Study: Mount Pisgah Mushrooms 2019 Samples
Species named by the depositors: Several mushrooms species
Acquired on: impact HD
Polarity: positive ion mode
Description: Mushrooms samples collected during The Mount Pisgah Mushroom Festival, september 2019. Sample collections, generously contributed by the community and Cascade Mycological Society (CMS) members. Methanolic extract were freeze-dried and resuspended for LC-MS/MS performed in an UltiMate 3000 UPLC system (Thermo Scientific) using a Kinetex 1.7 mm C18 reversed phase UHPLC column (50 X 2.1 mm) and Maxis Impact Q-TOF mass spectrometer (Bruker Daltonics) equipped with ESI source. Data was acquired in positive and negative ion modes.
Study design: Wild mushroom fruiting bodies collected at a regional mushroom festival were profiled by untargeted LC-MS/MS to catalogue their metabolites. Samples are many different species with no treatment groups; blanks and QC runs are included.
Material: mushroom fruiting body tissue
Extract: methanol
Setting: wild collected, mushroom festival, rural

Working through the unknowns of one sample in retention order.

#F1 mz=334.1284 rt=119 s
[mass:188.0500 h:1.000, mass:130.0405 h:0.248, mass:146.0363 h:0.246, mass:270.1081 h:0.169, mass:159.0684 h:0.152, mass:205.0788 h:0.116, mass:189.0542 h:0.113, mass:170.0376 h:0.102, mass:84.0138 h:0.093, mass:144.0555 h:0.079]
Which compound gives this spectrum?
Fragments with one fitting formula: 144.0555 C8H6N3+. No formula scored well. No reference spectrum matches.

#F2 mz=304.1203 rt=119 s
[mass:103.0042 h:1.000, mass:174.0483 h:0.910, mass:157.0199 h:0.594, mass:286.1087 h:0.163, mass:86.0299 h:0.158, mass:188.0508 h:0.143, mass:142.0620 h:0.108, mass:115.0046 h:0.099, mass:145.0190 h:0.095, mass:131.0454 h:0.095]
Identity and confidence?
Mass differences fit H2O to 286.1087. No formula scored well. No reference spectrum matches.

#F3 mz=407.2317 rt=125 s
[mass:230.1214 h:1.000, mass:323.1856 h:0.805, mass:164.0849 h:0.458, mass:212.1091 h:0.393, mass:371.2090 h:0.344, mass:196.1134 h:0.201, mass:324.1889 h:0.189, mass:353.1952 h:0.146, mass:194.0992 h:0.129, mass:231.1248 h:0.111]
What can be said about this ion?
Mass differences fit 2 H2O to 371.2090. No formula scored well. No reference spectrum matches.

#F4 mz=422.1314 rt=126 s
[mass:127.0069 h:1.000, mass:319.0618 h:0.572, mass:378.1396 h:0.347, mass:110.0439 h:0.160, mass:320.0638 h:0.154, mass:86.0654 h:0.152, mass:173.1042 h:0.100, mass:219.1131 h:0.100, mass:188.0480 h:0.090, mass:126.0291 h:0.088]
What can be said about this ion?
Mass differences fit CO2 to 378.1396. No formula scored well. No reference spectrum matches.

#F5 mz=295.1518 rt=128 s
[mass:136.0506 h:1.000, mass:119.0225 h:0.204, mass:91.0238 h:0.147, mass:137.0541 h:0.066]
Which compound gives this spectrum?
No formula scored well. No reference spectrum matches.

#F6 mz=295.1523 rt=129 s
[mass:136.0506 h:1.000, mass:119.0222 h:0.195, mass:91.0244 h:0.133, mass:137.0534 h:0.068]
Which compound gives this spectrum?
No formula scored well. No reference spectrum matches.

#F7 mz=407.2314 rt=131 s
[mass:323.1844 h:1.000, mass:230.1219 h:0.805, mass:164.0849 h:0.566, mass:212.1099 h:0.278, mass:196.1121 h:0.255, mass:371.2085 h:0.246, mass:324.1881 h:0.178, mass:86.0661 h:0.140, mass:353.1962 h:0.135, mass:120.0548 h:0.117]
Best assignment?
Mass differences fit 2 H2O to 371.2085. Fragments with one fitting formula: 120.0548 C6H6N3+. No formula scored well. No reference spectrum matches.

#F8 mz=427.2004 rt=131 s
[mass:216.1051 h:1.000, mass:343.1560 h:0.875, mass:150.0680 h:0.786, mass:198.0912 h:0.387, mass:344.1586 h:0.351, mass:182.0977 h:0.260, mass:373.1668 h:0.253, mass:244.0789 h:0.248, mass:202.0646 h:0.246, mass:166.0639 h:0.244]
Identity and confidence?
Mass differences fit 3 H2O to 373.1668. No formula scored well. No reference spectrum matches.

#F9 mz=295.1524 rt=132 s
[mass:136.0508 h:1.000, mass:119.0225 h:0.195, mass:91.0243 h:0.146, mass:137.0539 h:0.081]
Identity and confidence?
No formula scored well. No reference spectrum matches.

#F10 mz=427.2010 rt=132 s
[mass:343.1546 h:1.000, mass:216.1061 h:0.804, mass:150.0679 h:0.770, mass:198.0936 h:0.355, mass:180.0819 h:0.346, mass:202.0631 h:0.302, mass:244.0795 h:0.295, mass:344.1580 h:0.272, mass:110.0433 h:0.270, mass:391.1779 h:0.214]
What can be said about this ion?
Mass differences fit 2 H2O to 391.1779. No formula scored well. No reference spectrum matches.

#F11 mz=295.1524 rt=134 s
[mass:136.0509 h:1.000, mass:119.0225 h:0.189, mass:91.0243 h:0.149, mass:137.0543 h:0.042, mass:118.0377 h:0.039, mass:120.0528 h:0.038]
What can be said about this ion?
No formula scored well. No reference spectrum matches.

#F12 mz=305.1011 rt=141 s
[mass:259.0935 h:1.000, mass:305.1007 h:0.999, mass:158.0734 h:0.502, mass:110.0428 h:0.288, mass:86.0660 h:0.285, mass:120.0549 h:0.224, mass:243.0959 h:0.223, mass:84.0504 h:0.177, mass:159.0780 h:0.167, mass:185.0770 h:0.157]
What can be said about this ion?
Fragments with one fitting formula: 120.0549 C6H6N3+. No formula scored well. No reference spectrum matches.

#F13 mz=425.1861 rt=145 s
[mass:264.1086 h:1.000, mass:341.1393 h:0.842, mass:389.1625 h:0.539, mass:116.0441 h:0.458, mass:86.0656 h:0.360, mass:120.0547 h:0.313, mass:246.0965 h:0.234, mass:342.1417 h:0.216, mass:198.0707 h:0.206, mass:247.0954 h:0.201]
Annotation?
Mass differences fit 2 H2O to 389.1625. Fragments with one fitting formula: 120.0547 C6H6N3+. No formula scored well. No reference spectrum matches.

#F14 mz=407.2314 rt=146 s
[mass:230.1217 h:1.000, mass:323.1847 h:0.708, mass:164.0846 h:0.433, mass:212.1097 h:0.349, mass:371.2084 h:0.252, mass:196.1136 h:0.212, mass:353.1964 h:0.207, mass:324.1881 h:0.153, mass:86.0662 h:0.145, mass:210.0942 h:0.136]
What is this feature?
Mass differences fit 2 H2O to 371.2084. No formula scored well. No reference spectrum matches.

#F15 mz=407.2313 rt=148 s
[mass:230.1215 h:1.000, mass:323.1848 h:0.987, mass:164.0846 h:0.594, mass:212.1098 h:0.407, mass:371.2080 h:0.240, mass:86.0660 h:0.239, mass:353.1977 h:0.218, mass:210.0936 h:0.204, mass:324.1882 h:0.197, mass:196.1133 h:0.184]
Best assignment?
Mass differences fit 2 H2O to 371.2080, 3 H2O to 353.1977. No formula scored well. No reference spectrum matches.

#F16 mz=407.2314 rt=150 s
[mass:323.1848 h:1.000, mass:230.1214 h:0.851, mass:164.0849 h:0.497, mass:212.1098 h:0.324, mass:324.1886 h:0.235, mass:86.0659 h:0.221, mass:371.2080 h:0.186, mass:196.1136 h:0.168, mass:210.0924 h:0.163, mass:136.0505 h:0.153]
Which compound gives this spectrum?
Mass differences fit 2 H2O to 371.2080. No formula scored well. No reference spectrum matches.

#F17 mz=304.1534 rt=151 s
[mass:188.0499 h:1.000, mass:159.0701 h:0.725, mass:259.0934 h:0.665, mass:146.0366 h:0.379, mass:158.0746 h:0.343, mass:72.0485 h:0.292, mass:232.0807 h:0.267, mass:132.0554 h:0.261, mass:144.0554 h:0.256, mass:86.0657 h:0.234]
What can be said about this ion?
Fragments with one fitting formula: 144.0554 C8H6N3+, 132.0554 C7H6N3+. No formula scored well. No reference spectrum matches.

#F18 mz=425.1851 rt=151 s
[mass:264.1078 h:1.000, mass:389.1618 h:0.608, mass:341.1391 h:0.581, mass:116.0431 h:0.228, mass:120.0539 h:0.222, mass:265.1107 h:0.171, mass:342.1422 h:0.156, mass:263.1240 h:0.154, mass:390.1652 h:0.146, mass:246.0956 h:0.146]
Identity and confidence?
Mass differences fit 2 H2O to 389.1618. No formula scored well. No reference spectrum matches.

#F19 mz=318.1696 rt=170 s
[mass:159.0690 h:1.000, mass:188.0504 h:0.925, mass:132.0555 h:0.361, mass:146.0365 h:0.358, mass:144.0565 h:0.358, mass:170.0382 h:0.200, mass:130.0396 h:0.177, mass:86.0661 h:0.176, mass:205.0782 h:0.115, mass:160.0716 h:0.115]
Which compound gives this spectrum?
Ion formula probably C18H24NO4+. A better scan would help confirm this.

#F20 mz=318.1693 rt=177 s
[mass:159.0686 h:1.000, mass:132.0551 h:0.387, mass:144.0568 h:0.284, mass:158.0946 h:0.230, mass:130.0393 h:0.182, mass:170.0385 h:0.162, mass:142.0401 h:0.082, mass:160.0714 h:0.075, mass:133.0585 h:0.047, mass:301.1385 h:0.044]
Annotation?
Ion formula probably C18H24NO4+. A better scan would help confirm this. Estimated probability 0.82.
Peak assignments: 144.0568 C10H8O+• | 159.0686 C10H9NO+•

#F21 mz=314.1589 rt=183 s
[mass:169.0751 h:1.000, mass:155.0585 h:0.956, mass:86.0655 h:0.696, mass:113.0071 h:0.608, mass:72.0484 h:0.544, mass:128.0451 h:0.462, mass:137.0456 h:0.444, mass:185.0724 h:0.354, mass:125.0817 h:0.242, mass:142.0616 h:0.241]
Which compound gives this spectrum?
Fragments with one fitting formula: 125.0817 C5H9N4+. No formula scored well. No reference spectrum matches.

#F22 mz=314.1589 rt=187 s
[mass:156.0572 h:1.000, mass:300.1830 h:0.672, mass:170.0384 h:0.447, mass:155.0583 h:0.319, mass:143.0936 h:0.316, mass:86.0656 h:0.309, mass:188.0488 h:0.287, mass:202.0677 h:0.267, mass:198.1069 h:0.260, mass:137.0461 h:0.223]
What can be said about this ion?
No formula scored well. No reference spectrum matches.

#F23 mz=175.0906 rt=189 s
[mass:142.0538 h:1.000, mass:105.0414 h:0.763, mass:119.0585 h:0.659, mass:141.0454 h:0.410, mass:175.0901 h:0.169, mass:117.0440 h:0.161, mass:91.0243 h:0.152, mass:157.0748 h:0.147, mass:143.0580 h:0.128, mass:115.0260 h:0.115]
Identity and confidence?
No formula scored well. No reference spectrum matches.

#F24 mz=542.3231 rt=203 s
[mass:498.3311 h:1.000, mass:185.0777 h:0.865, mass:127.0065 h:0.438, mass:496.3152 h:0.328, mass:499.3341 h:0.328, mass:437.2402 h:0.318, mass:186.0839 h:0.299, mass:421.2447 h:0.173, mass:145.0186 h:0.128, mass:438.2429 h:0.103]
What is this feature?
Mass differences fit CO2 to 498.3311, CH2O2 to 496.3152. No formula scored well. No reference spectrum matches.

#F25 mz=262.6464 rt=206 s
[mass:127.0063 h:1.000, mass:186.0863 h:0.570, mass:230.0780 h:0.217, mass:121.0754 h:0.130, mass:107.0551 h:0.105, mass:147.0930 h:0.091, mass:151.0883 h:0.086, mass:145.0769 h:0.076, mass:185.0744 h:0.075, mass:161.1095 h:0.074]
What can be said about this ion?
No formula scored well. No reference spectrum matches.

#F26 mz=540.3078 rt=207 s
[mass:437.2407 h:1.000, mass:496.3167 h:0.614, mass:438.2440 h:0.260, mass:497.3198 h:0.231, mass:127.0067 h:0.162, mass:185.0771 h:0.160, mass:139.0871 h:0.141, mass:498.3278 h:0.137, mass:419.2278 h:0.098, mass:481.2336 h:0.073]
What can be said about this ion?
Mass differences fit CO2 to 496.3167. Fragments with one fitting formula: 139.0871 C7H11N2O+. No formula scored well. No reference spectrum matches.

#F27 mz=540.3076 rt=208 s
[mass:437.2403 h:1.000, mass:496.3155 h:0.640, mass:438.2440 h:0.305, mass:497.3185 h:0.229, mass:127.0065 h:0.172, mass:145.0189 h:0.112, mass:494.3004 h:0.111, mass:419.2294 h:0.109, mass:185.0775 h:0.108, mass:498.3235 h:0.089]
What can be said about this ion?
Mass differences fit CO2 to 496.3155, CH2O2 to 494.3004. No formula scored well. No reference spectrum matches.

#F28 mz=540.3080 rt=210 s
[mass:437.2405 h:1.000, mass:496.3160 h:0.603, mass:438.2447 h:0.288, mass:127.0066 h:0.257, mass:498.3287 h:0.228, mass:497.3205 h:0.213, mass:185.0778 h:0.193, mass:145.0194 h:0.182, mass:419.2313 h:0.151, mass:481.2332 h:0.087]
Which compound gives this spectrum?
Mass differences fit CO2 to 496.3160. No formula scored well. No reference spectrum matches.

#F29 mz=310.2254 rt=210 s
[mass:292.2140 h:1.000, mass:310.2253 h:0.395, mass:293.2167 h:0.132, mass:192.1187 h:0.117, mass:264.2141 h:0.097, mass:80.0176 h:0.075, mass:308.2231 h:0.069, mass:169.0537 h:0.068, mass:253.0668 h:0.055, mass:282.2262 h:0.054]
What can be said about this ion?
Mass differences fit H2O to 292.2140. No formula scored well. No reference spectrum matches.

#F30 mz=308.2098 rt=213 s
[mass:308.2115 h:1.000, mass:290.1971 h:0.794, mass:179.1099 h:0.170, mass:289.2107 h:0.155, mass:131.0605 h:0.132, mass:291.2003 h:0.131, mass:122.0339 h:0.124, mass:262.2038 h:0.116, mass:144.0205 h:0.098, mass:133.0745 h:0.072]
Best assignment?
Mass differences fit CH2O2 to 262.2038. Fragments with one fitting formula: 131.0605 C8H7N2+. Candidate ion formulas, none certain: C15H26N5O2+ (42% of fragment height). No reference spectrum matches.

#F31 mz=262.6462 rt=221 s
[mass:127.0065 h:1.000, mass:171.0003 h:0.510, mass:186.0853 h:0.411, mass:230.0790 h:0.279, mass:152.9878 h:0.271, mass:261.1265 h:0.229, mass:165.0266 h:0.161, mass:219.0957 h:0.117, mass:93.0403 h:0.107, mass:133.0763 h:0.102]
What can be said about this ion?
No formula scored well. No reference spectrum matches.

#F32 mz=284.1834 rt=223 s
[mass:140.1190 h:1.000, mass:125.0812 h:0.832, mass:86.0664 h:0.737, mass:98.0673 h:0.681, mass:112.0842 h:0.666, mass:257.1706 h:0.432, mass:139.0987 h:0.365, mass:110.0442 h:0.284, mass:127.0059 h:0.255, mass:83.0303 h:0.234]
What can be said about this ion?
No formula scored well. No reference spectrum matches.

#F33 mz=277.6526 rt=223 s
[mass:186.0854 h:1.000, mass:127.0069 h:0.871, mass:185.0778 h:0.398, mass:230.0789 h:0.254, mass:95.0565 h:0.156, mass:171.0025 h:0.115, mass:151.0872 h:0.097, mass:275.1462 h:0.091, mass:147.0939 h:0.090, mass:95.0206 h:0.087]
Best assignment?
No formula scored well. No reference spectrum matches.

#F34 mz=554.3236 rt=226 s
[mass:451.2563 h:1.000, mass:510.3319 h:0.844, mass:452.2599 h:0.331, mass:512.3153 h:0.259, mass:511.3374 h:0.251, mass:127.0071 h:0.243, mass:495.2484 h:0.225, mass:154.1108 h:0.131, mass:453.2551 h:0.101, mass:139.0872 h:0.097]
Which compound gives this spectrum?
Mass differences fit CO2 to 510.3319, C3H9N to 495.2484. Fragments with one fitting formula: 139.0872 C7H11N2O+. No formula scored well. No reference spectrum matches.
